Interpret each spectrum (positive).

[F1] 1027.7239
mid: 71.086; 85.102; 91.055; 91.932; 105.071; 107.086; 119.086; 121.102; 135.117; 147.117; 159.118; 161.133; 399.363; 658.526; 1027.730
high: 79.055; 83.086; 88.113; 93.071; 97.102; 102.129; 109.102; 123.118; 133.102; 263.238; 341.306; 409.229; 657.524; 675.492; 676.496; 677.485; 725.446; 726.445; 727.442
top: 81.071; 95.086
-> Small ions: 161.133 C12H17+, 159.118 C12H15+, 135.117 C10H15+, 133.102 C10H13+, 123.118 C9H15+, 121.102 C9H13+, 119.086 C9H11+, 109.102 C8H13+, 107.086 C8H11+, 105.071 C8H9+, 102.129 C6H16N+, 97.102 C7H13+, 95.086 C7H11+, 93.071 C7H9+, 91.055 C7H7+, 88.113 C5H14N+, 85.102 C6H13+, 83.086 C6H11+, 81.071 C6H9+, 79.055 C6H7+, 71.086 C5H11+. Possible markers: 91.055 (benzyl or tropylium). Retention time: 927 s.

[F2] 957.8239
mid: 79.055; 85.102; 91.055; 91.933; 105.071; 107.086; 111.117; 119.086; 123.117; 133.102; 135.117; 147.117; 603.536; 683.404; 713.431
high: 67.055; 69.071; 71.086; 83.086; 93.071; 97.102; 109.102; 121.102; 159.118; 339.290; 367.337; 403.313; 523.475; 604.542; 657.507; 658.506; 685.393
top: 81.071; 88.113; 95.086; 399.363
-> Ion formula probably C59H109N2O7+. This ion alone may not settle the call. (p = 0.83). Retention time: 927 s.
Peaks: 658.506 C40H68NO6+; 403.313 C28H39N2+; 339.290 C21H39O3+; 159.118 C12H15+; 147.117 C11H15+; 135.117 C10H15+; 133.102 C10H13+; 123.117 C9H15+; 121.102 C9H13+; 119.086 C9H11+; 111.117 C8H15+; 109.102 C8H13+; 107.086 C8H11+; 105.071 C8H9+; 97.102 C7H13+; 95.086 C7H11+; 93.071 C7H9+; 91.055 C7H7+; 88.113 C5H14N+; 85.102 C6H13+; 83.086 C6H11+; 81.071 C6H9+; 79.055 C6H7+; 71.086 C5H11+; 69.071 C5H9+; 67.055 C5H7+

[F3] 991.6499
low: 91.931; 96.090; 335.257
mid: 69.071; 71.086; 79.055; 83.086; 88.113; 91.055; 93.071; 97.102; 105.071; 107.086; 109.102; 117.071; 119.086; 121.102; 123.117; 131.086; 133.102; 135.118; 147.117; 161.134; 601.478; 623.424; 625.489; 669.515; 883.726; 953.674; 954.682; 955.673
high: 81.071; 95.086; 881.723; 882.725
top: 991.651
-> Losses from the precursor: HCl to 955.673. Small ions: 161.134 C12H17+, 135.118 C10H15+, 133.102 C10H13+, 131.086 C10H11+, 123.117 C9H15+, 121.102 C9H13+, 119.086 C9H11+, 117.071 C9H9+, 109.102 C8H13+, 107.086 C8H11+, 105.071 C8H9+, 97.102 C7H13+, 95.086 C7H11+, 93.071 C7H9+, 91.055 C7H7+, 88.113 C5H14N+, 83.086 C6H11+, 81.071 C6H9+, 79.055 C6H7+, 71.086 C5H11+, 69.071 C5H9+. Possible markers: 91.055 (benzyl or tropylium). Retention time: 927 s.

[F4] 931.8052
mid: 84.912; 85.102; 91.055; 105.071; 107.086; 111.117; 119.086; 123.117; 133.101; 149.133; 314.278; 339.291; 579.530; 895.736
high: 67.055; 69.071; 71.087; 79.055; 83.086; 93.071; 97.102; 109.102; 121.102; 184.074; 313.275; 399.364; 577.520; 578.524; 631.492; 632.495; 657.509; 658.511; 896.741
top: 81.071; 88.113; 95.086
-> Ion formula probably C57H107N2O7+. This ion alone may not settle the call. (p = 0.69). Retention time: 926 s.
Peaks: 632.495 C38H66NO6+; 339.291 C21H39O3+; 313.275 C19H37O3+; 149.133 C11H17+; 133.101 C10H13+; 123.117 C9H15+; 121.102 C9H13+; 119.086 C9H11+; 111.117 C8H15+; 109.102 C8H13+; 107.086 C8H11+; 105.071 C8H9+; 97.102 C7H13+; 95.086 C7H11+; 93.071 C7H9+; 91.055 C7H7+; 88.113 C5H14N+; 85.102 C6H13+; 83.086 C6H11+; 81.071 C6H9+; 79.055 C6H7+; 71.087 C5H11+; 69.071 C5H9+; 67.055 C5H7+

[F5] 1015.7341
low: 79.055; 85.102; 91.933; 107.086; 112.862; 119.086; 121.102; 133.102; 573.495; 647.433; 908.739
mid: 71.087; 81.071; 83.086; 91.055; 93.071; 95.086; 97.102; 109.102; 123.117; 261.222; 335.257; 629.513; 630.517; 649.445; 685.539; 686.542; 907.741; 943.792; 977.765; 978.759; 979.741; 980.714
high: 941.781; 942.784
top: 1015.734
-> Small ions: 133.102 C10H13+, 123.117 C9H15+, 121.102 C9H13+, 119.086 C9H11+, 109.102 C8H13+, 107.086 C8H11+, 97.102 C7H13+, 95.086 C7H11+, 93.071 C7H9+, 91.055 C7H7+, 85.102 C6H13+, 83.086 C6H11+, 81.071 C6H9+, 79.055 C6H7+, 71.087 C5H11+. Possible markers: 91.055 (benzyl or tropylium). Retention time: 927 s.

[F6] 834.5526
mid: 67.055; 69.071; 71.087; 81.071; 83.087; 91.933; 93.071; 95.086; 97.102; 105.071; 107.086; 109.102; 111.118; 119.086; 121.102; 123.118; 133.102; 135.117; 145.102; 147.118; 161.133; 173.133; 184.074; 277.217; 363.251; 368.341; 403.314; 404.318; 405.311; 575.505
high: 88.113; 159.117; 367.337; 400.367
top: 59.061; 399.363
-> Small ions: 173.133 C13H17+, 161.133 C12H17+, 147.118 C11H15+, 135.117 C10H15+, 133.102 C10H13+, 123.118 C9H15+, 121.102 C9H13+, 119.086 C9H11+, 111.118 C8H15+, 109.102 C8H13+, 107.086 C8H11+, 105.071 C8H9+, 97.102 C7H13+, 95.086 C7H11+, 93.071 C7H9+, 88.113 C5H14N+, 83.087 C6H11+, 81.071 C6H9+, 71.087 C5H11+, 69.071 C5H9+, 67.055 C5H7+, 59.061 C2H7N2+. Retention time: 927 s.

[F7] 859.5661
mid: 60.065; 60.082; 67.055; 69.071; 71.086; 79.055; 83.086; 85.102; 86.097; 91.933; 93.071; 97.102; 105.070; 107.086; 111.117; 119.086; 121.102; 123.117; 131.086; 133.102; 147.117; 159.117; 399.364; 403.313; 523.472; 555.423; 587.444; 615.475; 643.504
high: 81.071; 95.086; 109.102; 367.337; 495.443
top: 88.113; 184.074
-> Small ions: 159.117 C12H15+, 133.102 C10H13+, 131.086 C10H11+, 123.117 C9H15+, 121.102 C9H13+, 119.086 C9H11+, 111.117 C8H15+, 109.102 C8H13+, 107.086 C8H11+, 105.070 C8H9+, 97.102 C7H13+, 95.086 C7H11+, 93.071 C7H9+, 88.113 C5H14N+, 86.097 C5H12N+, 85.102 C6H13+, 83.086 C6H11+, 81.071 C6H9+, 79.055 C6H7+, 71.086 C5H11+, 69.071 C5H9+, 67.055 C5H7+, 60.082 C3H10N+. Retention time: 926 s.

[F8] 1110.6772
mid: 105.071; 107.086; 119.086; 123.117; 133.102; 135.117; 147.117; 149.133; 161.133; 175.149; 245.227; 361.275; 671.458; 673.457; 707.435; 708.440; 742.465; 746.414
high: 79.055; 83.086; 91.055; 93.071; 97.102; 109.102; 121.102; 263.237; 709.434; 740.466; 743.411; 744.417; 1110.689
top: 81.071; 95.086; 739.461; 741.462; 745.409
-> Small ions: 147.117 C11H15+, 135.117 C10H15+, 133.102 C10H13+, 123.117 C9H15+, 121.102 C9H13+, 119.086 C9H11+, 109.102 C8H13+, 107.086 C8H11+, 105.071 C8H9+, 97.102 C7H13+, 95.086 C7H11+, 93.071 C7H9+, 91.055 C7H7+, 83.086 C6H11+, 81.071 C6H9+, 79.055 C6H7+. Possible markers: 91.055 (benzyl or tropylium). Retention time: 926 s.

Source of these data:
Species: Homo sapiens
MS platform: Q-Exactive
Preparation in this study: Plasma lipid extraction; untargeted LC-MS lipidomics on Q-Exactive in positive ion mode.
Material: plasma
Clinical group: early-stage lung cancer
Method: positive mode LC-MS, Q-Exactive
Project: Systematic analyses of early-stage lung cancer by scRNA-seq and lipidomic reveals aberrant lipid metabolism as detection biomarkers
